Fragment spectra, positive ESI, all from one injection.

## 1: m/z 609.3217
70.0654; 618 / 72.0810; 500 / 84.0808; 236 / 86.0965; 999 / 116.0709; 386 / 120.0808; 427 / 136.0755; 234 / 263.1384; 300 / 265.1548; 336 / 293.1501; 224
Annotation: Ion C26H46N6NaO9+, likely [M+Na]+ of C26H46N6O9; structure open. This ion alone may not settle the call. RT 2.4 min.

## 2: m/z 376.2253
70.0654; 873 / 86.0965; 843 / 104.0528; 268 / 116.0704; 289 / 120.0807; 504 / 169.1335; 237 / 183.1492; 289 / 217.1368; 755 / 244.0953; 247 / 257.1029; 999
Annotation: Ion C20H30N3O4+, likely [M+H]+ of C20H29N3O4; structure open. RT 2.5 min.

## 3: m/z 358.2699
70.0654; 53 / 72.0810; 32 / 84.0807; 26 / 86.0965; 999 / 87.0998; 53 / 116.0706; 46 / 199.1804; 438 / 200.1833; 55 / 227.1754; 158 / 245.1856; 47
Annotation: Ion C18H36N3O4+, likely [M+H]+ of C18H35N3O4; structure open. RT 2.5 min.
Ranked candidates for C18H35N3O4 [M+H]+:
  0.15 Leu-leu-leu, CC(C)CC(N)C(=O)NC(CC(C)C)C(=O)NC(CC(C)C)C(=O)O
  0.04 Ile-Ile-Ile, CCC(C)C(N)C(=O)NC(C(=O)NC(C(=O)O)C(C)CC)C(C)CC
  0.81 none of these

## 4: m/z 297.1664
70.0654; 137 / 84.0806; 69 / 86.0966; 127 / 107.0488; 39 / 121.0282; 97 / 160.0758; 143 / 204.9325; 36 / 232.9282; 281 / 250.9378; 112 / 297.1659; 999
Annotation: Small ions: 86.0966 C5H12N+, 84.0806 C5H10N+, 70.0654 C4H8N+. Often a marker: 86.0966 (leucine or isoleucine immonium), 84.0806 (lysine or pipecolate immonium), 70.0654 (proline immonium); isomers are possible. RT 2.6 min.

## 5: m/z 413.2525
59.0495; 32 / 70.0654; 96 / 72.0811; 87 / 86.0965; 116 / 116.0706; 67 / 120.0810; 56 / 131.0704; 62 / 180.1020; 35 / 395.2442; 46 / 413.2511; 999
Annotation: Losses from the precursor: H2O to 395.2442. Small ions: 86.0965 C5H12N+, 72.0811 C4H10N+, 70.0654 C4H8N+. Often a marker: 86.0965 (leucine or isoleucine immonium), 70.0654 (proline immonium); isomers are possible. RT 2.6 min.

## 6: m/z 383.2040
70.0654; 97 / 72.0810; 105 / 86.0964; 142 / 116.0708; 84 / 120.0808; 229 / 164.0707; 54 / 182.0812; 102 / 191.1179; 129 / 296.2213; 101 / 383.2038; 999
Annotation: Small ions: 120.0808 C8H10N+, 86.0964 C5H12N+, 72.0810 C4H10N+. Often a marker: 120.0808 (phenylalanine immonium), 86.0964 (leucine or isoleucine immonium); isomers are possible. RT 2.7 min.

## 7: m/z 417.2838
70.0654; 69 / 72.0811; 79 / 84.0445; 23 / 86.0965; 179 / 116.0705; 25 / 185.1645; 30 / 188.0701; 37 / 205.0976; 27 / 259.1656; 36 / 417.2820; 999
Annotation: Small ions: 86.0965 C5H12N+, 72.0811 C4H10N+, 70.0654 C4H8N+. Often a marker: 86.0965 (leucine or isoleucine immonium), 70.0654 (proline immonium); isomers are possible. RT 2.7 min.

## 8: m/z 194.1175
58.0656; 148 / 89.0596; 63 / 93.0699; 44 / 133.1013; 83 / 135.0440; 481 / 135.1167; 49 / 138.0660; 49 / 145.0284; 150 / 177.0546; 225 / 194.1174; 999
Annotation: Losses from the precursor: C3H9N to 135.0440. Ion formula probably C11H16NO2+. RT 2.7 min.
Ranked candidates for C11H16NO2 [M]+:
  0.16 (4-carboxyphenyl)methyl-trimethylazanium, C[N+](C)(C)Cc1ccc(C(=O)O)cc1
  0.84 none of these

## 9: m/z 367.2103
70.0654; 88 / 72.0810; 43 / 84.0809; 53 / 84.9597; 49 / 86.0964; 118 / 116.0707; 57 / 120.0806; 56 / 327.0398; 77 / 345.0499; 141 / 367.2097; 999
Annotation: Small ions: 116.0707 C5H10NO2+, 86.0964 C5H12N+, 70.0654 C4H8N+. Often a marker: 86.0964 (leucine or isoleucine immonium), 70.0654 (proline immonium); isomers are possible. RT 2.7 min.

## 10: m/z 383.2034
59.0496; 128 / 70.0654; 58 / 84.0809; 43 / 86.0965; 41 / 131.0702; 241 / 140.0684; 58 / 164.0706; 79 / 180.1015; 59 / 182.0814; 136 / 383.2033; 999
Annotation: Small ions: 84.0809 C5H10N+, 70.0654 C4H8N+, 59.0496 C3H7O+. Often a marker: 84.0809 (lysine or pipecolate immonium), 70.0654 (proline immonium); isomers are possible. RT 2.9 min.

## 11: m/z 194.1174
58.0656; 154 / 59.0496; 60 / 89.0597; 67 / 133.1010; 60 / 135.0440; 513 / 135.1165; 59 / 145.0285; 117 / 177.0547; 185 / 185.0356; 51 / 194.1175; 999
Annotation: Losses from the precursor: C3H9N to 135.0440. Ion formula probably C11H16NO2+. RT 2.9 min.
Ranked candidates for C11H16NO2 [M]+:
  0.16 (4-carboxyphenyl)methyl-trimethylazanium, C[N+](C)(C)Cc1ccc(C(=O)O)cc1
  0.84 none of these

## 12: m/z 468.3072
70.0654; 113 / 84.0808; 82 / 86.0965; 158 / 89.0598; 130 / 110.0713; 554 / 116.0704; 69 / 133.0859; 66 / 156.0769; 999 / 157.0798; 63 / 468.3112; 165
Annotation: Ion formula probably C24H42N3O6+. A better scan would help confirm this. RT 2.9 min.

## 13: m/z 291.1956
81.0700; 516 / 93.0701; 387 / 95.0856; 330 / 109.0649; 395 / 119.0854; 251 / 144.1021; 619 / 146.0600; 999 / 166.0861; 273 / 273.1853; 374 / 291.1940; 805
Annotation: Losses from the precursor: H2O to 273.1853. Small ions: 95.0856 C7H11+, 93.0701 C7H9+, 81.0700 C6H9+. RT 3.0 min.

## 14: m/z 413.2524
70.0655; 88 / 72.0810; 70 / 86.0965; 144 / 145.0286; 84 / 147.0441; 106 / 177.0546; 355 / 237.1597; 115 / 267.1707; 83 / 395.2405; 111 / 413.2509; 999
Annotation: Losses from the precursor: H2O to 395.2405. Small ions: 86.0965 C5H12N+, 72.0810 C4H10N+, 70.0655 C4H8N+. Often a marker: 86.0965 (leucine or isoleucine immonium), 70.0655 (proline immonium); isomers are possible. RT 3.0 min.

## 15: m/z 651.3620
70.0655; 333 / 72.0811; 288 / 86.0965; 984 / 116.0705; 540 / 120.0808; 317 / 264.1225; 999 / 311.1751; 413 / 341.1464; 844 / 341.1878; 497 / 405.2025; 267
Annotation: Ion C32H51N4O10+, likely [M+H]+ of C32H50N4O10; structure open. A better scan would help confirm this. RT 3.1 min.

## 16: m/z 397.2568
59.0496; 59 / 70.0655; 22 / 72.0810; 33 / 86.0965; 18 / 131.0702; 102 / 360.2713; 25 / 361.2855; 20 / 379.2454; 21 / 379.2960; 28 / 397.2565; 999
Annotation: Losses from the precursor: H2O to 379.2454. Small ions: 72.0810 C4H10N+, 70.0655 C4H8N+, 59.0496 C3H7O+. Often a marker: 70.0655 (proline immonium); isomers are possible. RT 3.1 min.

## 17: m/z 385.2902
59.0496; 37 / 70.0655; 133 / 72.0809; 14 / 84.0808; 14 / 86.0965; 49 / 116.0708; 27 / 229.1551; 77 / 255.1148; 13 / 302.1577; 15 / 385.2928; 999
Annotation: Small ions: 86.0965 C5H12N+, 70.0655 C4H8N+, 59.0496 C3H7O+. Often a marker: 86.0965 (leucine or isoleucine immonium), 70.0655 (proline immonium); isomers are possible. RT 3.2 min.

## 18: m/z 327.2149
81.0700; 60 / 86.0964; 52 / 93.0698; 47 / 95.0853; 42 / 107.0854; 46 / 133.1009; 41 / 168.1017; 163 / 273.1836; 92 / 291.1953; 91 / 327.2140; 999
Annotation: Losses from the precursor: 2 H2O to 291.1953, 3 H2O to 273.1836. Small ions: 93.0698 C7H9+, 86.0964 C5H12N+, 81.0700 C6H9+. Often a marker: 86.0964 (leucine or isoleucine immonium); isomers are possible. RT 3.2 min.

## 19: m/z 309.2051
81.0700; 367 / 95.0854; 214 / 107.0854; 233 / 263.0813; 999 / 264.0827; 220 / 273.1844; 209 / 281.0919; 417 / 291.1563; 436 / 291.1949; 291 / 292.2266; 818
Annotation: Losses from the precursor: H2O to 291.1949, 2 H2O to 273.1844. Ion formula probably C18H29O4+. RT 3.2 min.

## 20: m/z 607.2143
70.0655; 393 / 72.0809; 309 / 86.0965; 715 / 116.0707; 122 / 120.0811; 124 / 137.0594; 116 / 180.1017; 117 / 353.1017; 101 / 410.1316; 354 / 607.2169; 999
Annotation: Small ions: 86.0965 C5H12N+, 72.0809 C4H10N+, 70.0655 C4H8N+. Often a marker: 86.0965 (leucine or isoleucine immonium), 70.0655 (proline immonium); isomers are possible. RT 3.3 min.

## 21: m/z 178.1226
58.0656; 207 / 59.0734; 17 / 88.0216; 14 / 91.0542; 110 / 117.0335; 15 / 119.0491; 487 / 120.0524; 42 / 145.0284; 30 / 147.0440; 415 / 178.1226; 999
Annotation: Losses from the precursor: C3H9N to 119.0491. Ion C11H16NO+, likely [M]+ of C11H16NO; structure open. RT 3.4 min.
Ranked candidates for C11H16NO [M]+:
  0.31 (2-formylphenyl)methyl-trimethylazanium, C[N+](C)(C)Cc1ccccc1C=O
  0.18 trimethyl(phenacyl)azanium, C[N+](C)(C)CC(=O)c1ccccc1
  0.11 (3-formylphenyl)methyl-trimethylazanium, C[N+](C)(C)Cc1cccc(C=O)c1
  0.40 none of these

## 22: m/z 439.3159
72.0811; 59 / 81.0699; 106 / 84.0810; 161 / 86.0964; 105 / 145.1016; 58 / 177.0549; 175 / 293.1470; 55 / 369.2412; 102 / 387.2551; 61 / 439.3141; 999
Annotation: Ion formula probably C24H43N2O5+. This ion alone may not settle the call. RT 3.4 min.

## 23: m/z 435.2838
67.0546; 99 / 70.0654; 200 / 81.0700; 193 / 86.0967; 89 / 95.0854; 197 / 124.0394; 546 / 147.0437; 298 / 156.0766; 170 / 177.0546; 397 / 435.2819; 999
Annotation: Ion formula probably C24H39N2O5+. A better scan would help confirm this. RT 3.4 min.

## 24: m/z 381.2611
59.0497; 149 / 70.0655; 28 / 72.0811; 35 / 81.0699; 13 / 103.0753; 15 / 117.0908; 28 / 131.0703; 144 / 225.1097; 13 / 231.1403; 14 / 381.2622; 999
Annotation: Small ions: 72.0811 C4H10N+, 70.0655 C4H8N+, 59.0497 C3H7O+. Often a marker: 70.0655 (proline immonium); isomers are possible. RT 3.4 min.

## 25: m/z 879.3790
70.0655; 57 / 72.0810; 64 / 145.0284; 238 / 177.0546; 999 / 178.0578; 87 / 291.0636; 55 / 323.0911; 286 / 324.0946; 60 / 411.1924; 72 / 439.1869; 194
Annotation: Ion C48H55N4O12+, likely [M+H]+ of C48H54N4O12; structure open. A better scan would help confirm this. RT 3.5 min.

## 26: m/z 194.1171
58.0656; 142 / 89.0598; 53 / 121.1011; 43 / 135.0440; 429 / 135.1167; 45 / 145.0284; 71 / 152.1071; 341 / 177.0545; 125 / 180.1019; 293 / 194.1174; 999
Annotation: Losses from the precursor: C2H2O to 152.1071, C3H9N to 135.0440. Ion formula probably C11H16NO2+. RT 4.0 min.

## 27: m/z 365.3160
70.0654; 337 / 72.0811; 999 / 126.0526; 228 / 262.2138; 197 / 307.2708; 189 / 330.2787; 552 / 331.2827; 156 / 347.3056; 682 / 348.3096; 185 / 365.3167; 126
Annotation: Losses from the precursor: H2O to 347.3056, H2O + NH3 to 330.2787. A weak lead: FA 18:3;O amide of putrescine, C22H40N2O2, [M+H]+. RT 4.3 min.

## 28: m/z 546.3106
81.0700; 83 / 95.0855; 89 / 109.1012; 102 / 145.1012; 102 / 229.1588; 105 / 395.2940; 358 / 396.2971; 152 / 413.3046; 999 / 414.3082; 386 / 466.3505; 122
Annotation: Ion formula probably C27H48NO8S+. RT 4.3 min.

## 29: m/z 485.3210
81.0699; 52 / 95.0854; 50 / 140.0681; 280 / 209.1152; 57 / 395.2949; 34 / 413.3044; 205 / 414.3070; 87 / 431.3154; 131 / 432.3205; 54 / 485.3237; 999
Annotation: Small ions: 95.0854 C7H11+, 81.0699 C6H9+. RT 4.4 min.

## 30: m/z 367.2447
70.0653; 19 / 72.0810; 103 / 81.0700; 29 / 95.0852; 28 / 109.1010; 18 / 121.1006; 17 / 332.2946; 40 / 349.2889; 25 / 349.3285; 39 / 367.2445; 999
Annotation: Small ions: 95.0852 C7H11+, 81.0700 C6H9+, 72.0810 C4H10N+. RT 4.5 min.

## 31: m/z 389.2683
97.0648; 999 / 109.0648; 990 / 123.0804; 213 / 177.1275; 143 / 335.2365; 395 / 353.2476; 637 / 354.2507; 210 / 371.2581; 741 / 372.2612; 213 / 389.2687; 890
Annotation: Losses from the precursor: H2O to 371.2581, 2 H2O to 353.2476, 3 H2O to 335.2365. Tentatively 12beta-Hydroxy-3-oxochol-4-en-24-oic Acid, CC(CCC(=O)O)C1CCC2C3CCC4=CC(=O)CCC4(C)C3CC(O)C12C or a related isomer (C24H36O4, [M+H]+). Likely class: Steroids and steroid derivatives. RT 4.5 min.
Ranked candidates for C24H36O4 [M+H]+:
  0.34 12beta-Hydroxy-3-oxochol-4-en-24-oic Acid, CC(CCC(=O)O)C1CCC2C3CCC4=CC(=O)CCC4(C)C3CC(O)C12C
  0.09 7alpha-hydroxy-3-oxochol-4-en-24-oate, CC(CCC(=O)O)C1CCC2C3C(O)CC4=CC(=O)CCC4(C)C3CCC12C
  0.06 CC(CCC(=O)O)C1CCC2C3CCC4=CC(=O)CCC4(C)C3(O)CCC12C
  0.06 6beta-Hydroxy-3-oxochol-4-en-24-oic Acid, CC(CCC(=O)O)C1CCC2C3CC(O)C4=CC(=O)CCC4(C)C3CCC12C
  0.45 none of these

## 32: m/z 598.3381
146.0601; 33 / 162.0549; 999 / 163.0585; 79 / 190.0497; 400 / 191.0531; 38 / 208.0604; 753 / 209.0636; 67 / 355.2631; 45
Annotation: Tentative formulas, best first: C31H52NO8S+ (100% of fragment height). RT 4.6 min.

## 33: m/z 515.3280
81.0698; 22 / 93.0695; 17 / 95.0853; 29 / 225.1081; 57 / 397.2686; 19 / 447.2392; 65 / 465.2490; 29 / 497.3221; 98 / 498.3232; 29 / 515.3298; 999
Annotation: Small ions: 95.0853 C7H11+, 93.0695 C7H9+, 81.0698 C6H9+. RT 4.6 min.

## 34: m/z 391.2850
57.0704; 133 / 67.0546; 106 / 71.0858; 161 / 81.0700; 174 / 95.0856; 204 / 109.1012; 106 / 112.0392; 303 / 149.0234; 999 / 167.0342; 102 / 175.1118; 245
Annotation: Ion C24H39O4+, likely [M+H]+ of C24H38O4; structure open. RT 4.9 min.

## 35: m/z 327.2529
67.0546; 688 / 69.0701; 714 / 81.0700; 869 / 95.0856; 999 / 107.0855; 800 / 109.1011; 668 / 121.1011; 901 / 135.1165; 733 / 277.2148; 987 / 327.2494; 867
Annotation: Small ions: 121.1011 C9H13+, 95.0856 C7H11+, 81.0700 C6H9+. Tentative formulas, best first: C19H35O4+ (88% of fragment height). Top candidate: [M+H]+ of C19H34O4. RT 5.1 min.

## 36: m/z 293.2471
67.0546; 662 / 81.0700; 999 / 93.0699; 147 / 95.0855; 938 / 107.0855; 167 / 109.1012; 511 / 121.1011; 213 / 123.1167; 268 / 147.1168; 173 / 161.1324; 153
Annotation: A weak lead: FA 18:3 methyl ester, C19H32O2, [M+H]+. RT 5.1 min.

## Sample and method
Sample origin: Mus musculus
Acquired on: Q Exactive
Study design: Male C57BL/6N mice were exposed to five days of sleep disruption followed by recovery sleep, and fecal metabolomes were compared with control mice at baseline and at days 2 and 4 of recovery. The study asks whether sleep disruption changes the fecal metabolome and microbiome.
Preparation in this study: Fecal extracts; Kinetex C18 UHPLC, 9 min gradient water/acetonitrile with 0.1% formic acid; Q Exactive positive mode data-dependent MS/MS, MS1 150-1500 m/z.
Run details: strain: C57BL/6N; material: feces; method: C18 UHPLC, Q Exactive, positive mode
Data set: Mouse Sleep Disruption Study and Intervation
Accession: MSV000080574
